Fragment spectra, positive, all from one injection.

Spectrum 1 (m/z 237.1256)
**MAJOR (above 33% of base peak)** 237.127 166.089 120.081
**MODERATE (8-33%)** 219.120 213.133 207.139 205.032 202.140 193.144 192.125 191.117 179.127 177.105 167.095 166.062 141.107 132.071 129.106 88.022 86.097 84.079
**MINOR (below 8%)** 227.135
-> Fragments with one fitting formula: 86.097 C5H12N+. No confident formula. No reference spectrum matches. RT 1.9 min.

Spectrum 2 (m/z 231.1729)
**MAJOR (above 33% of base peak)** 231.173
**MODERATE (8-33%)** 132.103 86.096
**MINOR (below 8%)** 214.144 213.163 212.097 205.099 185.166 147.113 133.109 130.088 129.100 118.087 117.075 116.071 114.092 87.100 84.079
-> Precursor loses CH2O2 to 185.166. Likely formula C11H22N2O3 ([M+H]+, ion C11H23N2O3+). Confidence 0.99. RT 1.9 min.
Structure candidates for C11H22N2O3 [M+H]+, most likely first: CCCCNCC(=O)NC(C(=O)O)C(C)C: 0.30; Leucylvaline, CC(C)CC(N)C(=O)NC(C(=O)O)C(C)C: 0.12; H-Ile-Val-OH, CCC(C)C(N)C(=O)NC(C(=O)O)C(C)C: 0.07; Valylleucine, CC(C)CC(NC(=O)C(N)C(C)C)C(=O)O: 0.04; not listed: 0.47

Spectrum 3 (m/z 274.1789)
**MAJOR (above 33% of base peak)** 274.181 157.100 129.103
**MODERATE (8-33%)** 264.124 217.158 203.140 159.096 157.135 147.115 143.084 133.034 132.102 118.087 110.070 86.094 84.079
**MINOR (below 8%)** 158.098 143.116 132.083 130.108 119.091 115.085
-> Best ion formula, uncertain: C12H24N3O4+. This scan alone may not settle the call. Confidence 0.85. RT 1.9 min.
Structure candidates for C12H23N3O4 [M+H]+, most likely first: Ala-Ala-Leu, CC(C)CC(NC(=O)C(C)NC(=O)C(C)N)C(=O)O: 0.22; Ala-Ala-Ile, CCC(C)C(NC(=O)C(C)NC(=O)C(C)N)C(=O)O: 0.05; not listed: 0.73

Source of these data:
Organism or sample type: Mus musculus
Acquired on: maXis
Preparation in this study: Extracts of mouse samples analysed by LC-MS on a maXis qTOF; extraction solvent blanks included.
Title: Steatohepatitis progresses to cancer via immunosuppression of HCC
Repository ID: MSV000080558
